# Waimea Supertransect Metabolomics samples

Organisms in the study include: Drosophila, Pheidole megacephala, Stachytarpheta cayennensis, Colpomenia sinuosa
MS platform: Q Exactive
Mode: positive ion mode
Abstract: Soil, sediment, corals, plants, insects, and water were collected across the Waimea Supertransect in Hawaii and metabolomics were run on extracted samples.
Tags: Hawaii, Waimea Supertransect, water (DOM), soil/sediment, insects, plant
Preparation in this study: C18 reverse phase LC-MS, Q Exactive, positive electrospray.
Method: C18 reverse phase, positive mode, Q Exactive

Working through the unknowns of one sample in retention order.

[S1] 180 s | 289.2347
[87.0559, 4]
[100.1125, 15] "C6H14N+"
[117.1389, 42] "C6H17N2+"
[143.1180, 24] "C7H15N2O+"
[203.1868, 100] "C9H23N4O+ loss of C3H6N2O"
[229.1660, 19] "C10H21N4O2+ loss of C2H8N2"
[289.2354, 1] "C12H29N6O2+ (precursor)"
Interpretation: C12H29N6O2+; most likely C12H28N6O2 as [M+H]+. No structure assigned.
Candidates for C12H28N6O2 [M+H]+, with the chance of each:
  42% CN(C)NC(=O)NCCCCCCNC(=O)NN(C)C
  20% NCCNC(=O)NCCCCCCNC(=O)NCCN
  38% other

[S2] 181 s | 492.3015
[85.0291, 1]
[87.0447, 100] "C4H7O2+"
[89.0603, 25] "C4H9O2+"
[95.0497, 6] "C6H7O+"
[97.0655, 2]
[99.0450, 1]
[103.0397, 2]
[113.0600, 19] "C6H9O2+"
[117.0918, 3]
[131.0704, 12] "C6H11O3+"
[133.0861, 15] "C6H13O3+"
[157.0867, 3]
[175.0975, 4] "C8H15O4+"
[177.1133, 3]
[201.1130, 2]
[219.1228, 2]
[439.2552, 3]
[474.1583, 1]
Interpretation: [M+NH4]+ of C20H42O12; a weak lead is OCCOCCOCCOCCOCCOOCCOCCOCCOCCOCCO or something close to it.
Candidates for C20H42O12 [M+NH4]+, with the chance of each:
  20% OCCOCCOCCOCCOCCOOCCOCCOCCOCCOCCO
  80% other

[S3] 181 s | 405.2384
[91.0548, 2] "C7H7+"
[98.0970, 1]
[100.0398, 15] "C4H6NO2+"
[105.0702, 1]
[109.0651, 1] "C7H9O+"
[110.0968, 3] "C7H12N+"
[128.1071, 10] "C7H14NO+"
[133.1013, 33] "C10H13+"
[161.0965, 1]
[179.1067, 3] "C11H15O2+"
[183.1168, 1]
[190.1590, 6] "C13H20N+"
[208.1697, 11] "C13H22NO+"
[225.1641, 1]
[288.1966, 2] "C18H26NO2+"
[324.1166, 1]
[387.2291, 4] "C22H31N2O4+ loss of H2O"
[405.2389, 100] "C22H33N2O5+ (precursor)"
Interpretation: Ion formula probably C22H33N2O5+.

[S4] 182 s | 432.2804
[87.0447, 5] "C4H7O2+"
[89.0603, 100] "C4H9O2+"
[131.0704, 3]
[133.0861, 70] "C6H13O3+"
[175.0966, 1]
[177.1123, 18] "C8H17O4+"
[221.1385, 4]
[239.1481, 1]
[283.1758, 1]
[327.2015, 2]
[371.2277, 2]
[415.2540, 17] "C18H39O10+ loss of NH3"
Interpretation: Likely Nonaethylene glycol, OCCOCCOCCOCCOCCOCCOCCOCCOCCO (C18H38O10, [M+NH4]+).
Candidates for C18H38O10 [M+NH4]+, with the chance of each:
  88% Nonaethylene glycol, OCCOCCOCCOCCOCCOCCOCCOCCOCCO
  12% other

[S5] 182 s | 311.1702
[87.0446, 4]
[89.0603, 28] "C4H9O2+"
[103.0393, 2]
[103.0755, 1]
[117.0549, 100] "C5H9O3+"
[131.0703, 2]
[133.0860, 11] "C6H13O3+"
[161.0811, 4] "C7H13O4+"
[177.1124, 2]
[191.0694, 1]
[233.0798, 1]
[247.0956, 1]
[293.0995, 2]
Interpretation: [M+H]+ of C13H26O8; best candidate, uncertain: COC(=O)COCCOCCOCCOCCOCCO.
Candidates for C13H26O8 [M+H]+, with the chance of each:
  64% COC(=O)COCCOCCOCCOCCOCCO
  36% other

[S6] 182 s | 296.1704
[87.0446, 30] "C4H7O2+"
[89.0602, 41] "C4H9O2+"
[103.0394, 100] "C4H7O3+"
[127.0393, 27] "C6H7O3+"
[131.0704, 24] "C6H11O3+"
[133.0860, 16] "C6H13O3+"
[147.0656, 10] "C6H11O4+"
[169.0496, 18]
[175.0964, 12] "C8H15O4+"
[177.1124, 11] "C8H17O4+"
[197.0446, 48]
[232.1336, 10]
[251.1499, 11] "C11H23O6+ loss of CH3NO"
[260.1288, 14]
[278.1035, 29]
[278.1404, 9]
[279.1444, 23] "C12H23O7+ loss of NH3"
[279.1789, 15]
Interpretation: Ion formula probably C12H26NO7+.

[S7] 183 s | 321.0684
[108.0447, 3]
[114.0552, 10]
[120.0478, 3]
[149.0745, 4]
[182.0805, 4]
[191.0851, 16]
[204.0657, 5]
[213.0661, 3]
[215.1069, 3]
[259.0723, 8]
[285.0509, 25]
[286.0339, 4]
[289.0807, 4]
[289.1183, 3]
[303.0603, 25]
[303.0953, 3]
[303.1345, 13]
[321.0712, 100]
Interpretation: Low-mass fragments fit 114.0552 C5H8NO2+. Formula: undetermined. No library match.

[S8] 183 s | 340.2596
[79.0550, 1]
[96.0813, 23] "C6H10N+"
[113.1076, 11] "C6H13N2+"
[114.0916, 25] "C6H12NO+"
[115.0755, 1]
[208.1808, 1]
[209.1649, 52] "C12H21N2O+"
[226.1915, 6] "C12H24N3O+"
[227.1754, 23] "C12H23N2O2+"
[228.1595, 2]
[322.2489, 100] "C18H32N3O2+ loss of H2O"
[340.2595, 83] "C18H34N3O3+ (precursor)"
Interpretation: Likely O=C1CCCCCNC(=O)CCCCCNC(=O)CCCCCN1 (C18H33N3O3, [M+H]+). Class: Lactams.
Candidates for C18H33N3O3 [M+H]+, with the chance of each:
  75% O=C1CCCCCNC(=O)CCCCCNC(=O)CCCCCN1
  25% other

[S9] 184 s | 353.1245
[150.0545, 21]
[173.0964, 19] "C12H13O+"
[187.0757, 19] "C12H11O2+"
[215.1073, 18] "C14H15O2+"
[247.0976, 19] "C14H15O4+"
[275.0924, 24] "C15H15O5+ loss of C2H6O3"
[289.1081, 25] "C16H17O5+ loss of CH2O2 + H2O"
[293.1094, 18]
[303.0939, 19]
[307.1180, 18] "C16H19O6+ loss of CH2O2"
[311.1253, 21]
[317.1029, 29] "C17H17O6+ loss of 2 H2O"
[317.1405, 20]
[321.1062, 20]
[321.1447, 22]
[335.1180, 38]
[335.1554, 18]
[353.1249, 100] "C17H21O8+ (precursor)"
Interpretation: Ion formula probably C17H21O8+. This scan alone may not settle the call.

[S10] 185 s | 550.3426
[83.0499, 3]
[87.0447, 20] "C4H7O2+"
[89.0603, 100] "C4H9O2+"
[99.0446, 4] "C5H7O2+"
[101.0602, 18] "C5H9O2+"
[103.0398, 5] "C4H7O3+"
[131.0711, 3]
[133.0861, 94] "C6H13O3+"
[145.0858, 13] "C7H13O3+"
[177.1127, 19] "C8H17O4+"
[189.1130, 4] "C9H17O4+"
[195.1236, 4] "C8H19O5+"
[215.1283, 4]
[221.1377, 3]
[239.1489, 4]
[251.1502, 3]
[283.1784, 3]
[533.3167, 14] "C23H49O13+ loss of NH3"
Interpretation: [M+NH4]+ of C23H48O13; a weak lead is OCCOCCOCCOCC(COCCOCCO)(COCCOCCO)COCCOCCO or something close to it.

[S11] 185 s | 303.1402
[81.0707, 3] "C6H9+"
[95.0496, 3] "C6H7O+"
[99.0444, 3] "C5H7O2+"
[129.0914, 3] "C7H13O2+"
[135.0811, 3] "C9H11O+"
[147.0807, 3] "C10H11O+"
[151.0756, 3] "C9H11O2+"
[155.0707, 3] "C8H11O3+"
[179.0703, 3] "C10H11O3+"
[179.1076, 3] "C11H15O2+"
[240.1022, 4]
[257.1298, 3]
[267.1143, 3]
[268.1258, 4]
[271.1068, 9]
[285.0859, 5]
[285.1236, 19]
[303.1406, 100] "C12H24NaO7+ (precursor)"
Interpretation: C12H24NaO7+; most likely C12H24O7 as [M+Na]+. No structure assigned. Another ion of the same compound would help confirm this.

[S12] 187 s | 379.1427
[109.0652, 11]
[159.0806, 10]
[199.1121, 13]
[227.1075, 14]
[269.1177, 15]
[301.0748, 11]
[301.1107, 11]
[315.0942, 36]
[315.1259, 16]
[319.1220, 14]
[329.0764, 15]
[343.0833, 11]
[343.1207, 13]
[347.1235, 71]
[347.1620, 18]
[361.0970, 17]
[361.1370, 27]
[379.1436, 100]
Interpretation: Losses from the precursor: C2H4O2 to 319.1220. Low-mass fragments fit 109.0652 C7H9O+. Formula: undetermined. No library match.

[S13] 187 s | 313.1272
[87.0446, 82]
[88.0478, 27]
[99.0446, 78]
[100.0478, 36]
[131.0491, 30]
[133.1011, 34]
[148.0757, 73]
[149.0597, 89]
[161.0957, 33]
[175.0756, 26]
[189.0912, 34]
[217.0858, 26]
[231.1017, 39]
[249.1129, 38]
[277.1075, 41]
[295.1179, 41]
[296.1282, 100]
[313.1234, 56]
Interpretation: Losses from the precursor: H2O to 295.1179, 2 H2O to 277.1075, CH2O2 + H2O to 249.1129. Low-mass fragments fit 133.1011 C10H13+, 99.0446 C5H7O2+, 87.0446 C4H7O2+. Formula: undetermined. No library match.

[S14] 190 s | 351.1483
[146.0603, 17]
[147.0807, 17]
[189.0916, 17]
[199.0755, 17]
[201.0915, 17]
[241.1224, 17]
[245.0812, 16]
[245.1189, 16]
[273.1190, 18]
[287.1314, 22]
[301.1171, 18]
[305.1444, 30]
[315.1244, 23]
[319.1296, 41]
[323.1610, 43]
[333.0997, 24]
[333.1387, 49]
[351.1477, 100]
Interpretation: Losses from the precursor: H2O to 333.1387, CH2O2 to 305.1444. Formula: undetermined. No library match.

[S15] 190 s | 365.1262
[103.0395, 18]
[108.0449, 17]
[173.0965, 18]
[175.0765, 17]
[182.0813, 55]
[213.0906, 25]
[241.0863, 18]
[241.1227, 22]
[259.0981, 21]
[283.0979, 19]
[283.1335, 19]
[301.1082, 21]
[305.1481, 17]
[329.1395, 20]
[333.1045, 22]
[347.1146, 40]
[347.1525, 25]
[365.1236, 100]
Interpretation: Low-mass fragments fit 108.0449 C6H6NO+, 103.0395 C4H7O3+. Candidate ion formulas, none certain: C19H17N4O4+, score 0.08. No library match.

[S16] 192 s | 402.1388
[87.0447, 28] "C4H7O2+"
[89.0603, 13] "C4H9O2+"
[103.0756, 13] "C5H11O2+"
[117.0549, 100] "C5H9O3+"
[133.0863, 8] "C6H13O3+"
[161.0813, 9] "C7H13O4+"
[257.1158, 12]
[261.1114, 7]
[289.1071, 8] "C16H17O5+"
[303.1232, 9]
[321.1033, 11]
[321.1337, 11]
[331.1176, 9]
[339.1071, 8] "C16H19O8+ loss of CH5NO2"
[349.0913, 8] "C17H17O8+ loss of 2 H2O + NH3"
[349.1286, 16]
[367.1017, 17] "C17H19O9+ loss of H2O + NH3"
[367.1398, 19]
Interpretation: C17H24NO10+; most likely C17H20O10 as [M+NH4]+. No structure assigned. This scan alone may not settle the call.

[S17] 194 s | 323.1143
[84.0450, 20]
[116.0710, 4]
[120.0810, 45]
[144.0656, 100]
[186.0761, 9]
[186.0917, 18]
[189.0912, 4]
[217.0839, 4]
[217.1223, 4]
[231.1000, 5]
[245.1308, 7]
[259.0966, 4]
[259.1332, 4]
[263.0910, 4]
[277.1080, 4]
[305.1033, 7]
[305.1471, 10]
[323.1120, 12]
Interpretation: Low-mass fragments fit 144.0656 C6H10NO3+, 120.0810 C8H10N+, 84.0450 C4H6NO+. Candidate ion formulas, none certain: C17H15N4O3+, score 0.44. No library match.

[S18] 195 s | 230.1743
[84.0814, 3]
[93.0704, 3]
[97.0653, 27] "C6H9O+"
[99.0445, 55] "C5H7O2+"
[107.0856, 3]
[112.1124, 31] "C7H14N+"
[121.1015, 3]
[130.1228, 36] "C7H16NO+"
[135.0805, 6] "C9H11O+ loss of C3H13NO2"
[142.0864, 3]
[149.0961, 19] "C10H13O+ loss of C2H11NO2"
[156.0657, 4]
[170.0806, 5]
[174.1125, 99] "C8H16NO3+ loss of C4H8"
[177.0911, 29]
[195.1017, 100]
[213.1122, 44]
[230.1750, 32] "C12H24NO3+ (precursor)"
Interpretation: The ion is C12H24NO3+.

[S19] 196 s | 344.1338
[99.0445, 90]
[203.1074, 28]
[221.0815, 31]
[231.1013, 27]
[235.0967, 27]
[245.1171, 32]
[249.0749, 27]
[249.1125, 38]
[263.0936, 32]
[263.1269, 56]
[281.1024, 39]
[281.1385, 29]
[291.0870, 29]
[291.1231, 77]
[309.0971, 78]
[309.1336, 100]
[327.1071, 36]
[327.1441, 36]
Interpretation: Likely metal adduct ion.

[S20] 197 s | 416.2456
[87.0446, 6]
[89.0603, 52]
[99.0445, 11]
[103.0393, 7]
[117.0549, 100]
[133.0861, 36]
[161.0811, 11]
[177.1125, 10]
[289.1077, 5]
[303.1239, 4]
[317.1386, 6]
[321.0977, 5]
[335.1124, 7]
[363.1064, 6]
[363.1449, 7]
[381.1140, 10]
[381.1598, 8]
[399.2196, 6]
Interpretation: Low-mass fragments fit 117.0549 C5H9O3+, 103.0393 C4H7O3+, 99.0445 C5H7O2+, 89.0603 C4H9O2+, 87.0446 C4H7O2+. Candidate ion formulas, none certain: C21H38NO5S+, score 0.26. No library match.

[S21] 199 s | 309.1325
[127.0754, 29] "C7H11O2+"
[161.0960, 30] "C11H13O+"
[175.0755, 31] "C11H11O2+"
[185.0959, 30] "C13H13O+"
[189.0906, 37] "C12H13O2+"
[203.0701, 43] "C12H11O3+"
[203.1063, 48] "C13H15O2+"
[217.0858, 33] "C13H13O3+ loss of C3H8O3"
[217.1214, 34]
[231.1001, 39]
[245.1164, 43]
[249.0752, 36] "C13H13O5+ loss of C3H8O"
[249.1100, 33]
[263.1268, 45]
[273.1129, 33] "C16H17O4+ loss of 2 H2O"
[291.0888, 33]
[291.1245, 62] "C16H19O5+ loss of H2O"
[309.1346, 100] "C16H21O6+ (precursor)"
Interpretation: C16H21O6+; most likely C16H20O6 as [M+H]+. No structure assigned.

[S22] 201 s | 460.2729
[87.0446, 6] "C4H7O2+"
[89.0603, 44] "C4H9O2+"
[99.0445, 32] "C5H7O2+"
[103.0394, 3]
[103.0759, 1]
[117.0549, 100] "C5H9O3+"
[131.0703, 2]
[133.0861, 32] "C6H13O3+"
[161.0809, 13] "C7H13O4+"
[175.0966, 1]
[177.1123, 8] "C8H17O4+"
[221.1382, 1]
[249.1329, 2]
[425.1459, 1]
[443.2469, 5]
Interpretation: [M+NH4]+ of C19H38O11; best candidate, uncertain: COC(=O)COCCOCCOCCOCCOCCOCCOCCOCCO. Class: Carboxylic acids and derivatives.
Candidates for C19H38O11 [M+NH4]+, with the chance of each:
  56% COC(=O)COCCOCCOCCOCCOCCOCCOCCOCCO
  15% O=C(O)CCOCCOCCOCCOCCOCCOCCOCCOCCO
  29% other

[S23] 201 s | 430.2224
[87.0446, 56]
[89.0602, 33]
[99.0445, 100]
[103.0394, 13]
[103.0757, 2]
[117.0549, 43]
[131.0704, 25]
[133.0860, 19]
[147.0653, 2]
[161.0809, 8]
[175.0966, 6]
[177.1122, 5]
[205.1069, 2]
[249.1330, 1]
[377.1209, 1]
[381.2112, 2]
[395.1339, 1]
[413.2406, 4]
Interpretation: Candidate ion formulas, none certain: C24H32NO6+, score 0.83. Under C24H32NO6+: assigned ions: 175.0966 C8H15O4+, 161.0809 C7H13O4+, 131.0704 C6H11O3+, 117.0549 C5H9O3+, 103.0394 C4H7O3+, 99.0445 C5H7O2+, 87.0446 C4H7O2+. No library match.

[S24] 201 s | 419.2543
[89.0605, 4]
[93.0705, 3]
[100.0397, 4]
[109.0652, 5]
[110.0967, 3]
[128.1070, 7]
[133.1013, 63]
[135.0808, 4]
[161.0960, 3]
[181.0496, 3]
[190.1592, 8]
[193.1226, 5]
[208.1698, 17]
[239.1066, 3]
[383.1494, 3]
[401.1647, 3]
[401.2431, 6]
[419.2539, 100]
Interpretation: Candidate ion formulas, none certain: C23H35N2O5+, score 0.76. If right, neutral C23H34N2O5, [M+H]+. Under C23H35N2O5+: fragment formulas: 401.2431 C23H33N2O4+, 208.1698 C13H22NO+, 193.1226 C12H17O2+, 190.1592 C13H20N+, 181.0496 C9H9O4+, 161.0960 C11H13O+, 135.0808 C9H11O+, 133.1013 C10H13+, 128.1070 C7H14NO+, 110.0967 C7H12N+, 109.0652 C7H9O+, 100.0397 C4H6NO2+, 93.0705 C7H9+. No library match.

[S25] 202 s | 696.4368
[87.0446, 14] "C4H7O2+"
[89.0603, 100] "C4H9O2+"
[117.0914, 1]
[131.0708, 4] "C6H11O3+"
[133.0860, 66] "C6H13O3+"
[175.0971, 3]
[177.1123, 11] "C8H17O4+"
[221.1385, 2]
[550.5199, 1]
[679.4074, 2]
Interpretation: Likely HO-PEG15-OH, OCCOCCOCCOCCOCCOCCOCCOCCOCCOCCOCCOCCOCCOCCOCCO (C30H62O16, [M+NH4]+). Class: Organooxygen compounds.
Candidates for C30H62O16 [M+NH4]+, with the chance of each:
  89% HO-PEG15-OH, OCCOCCOCCOCCOCCOCCOCCOCCOCCOCCOCCOCCOCCOCCOCCO
  11% other
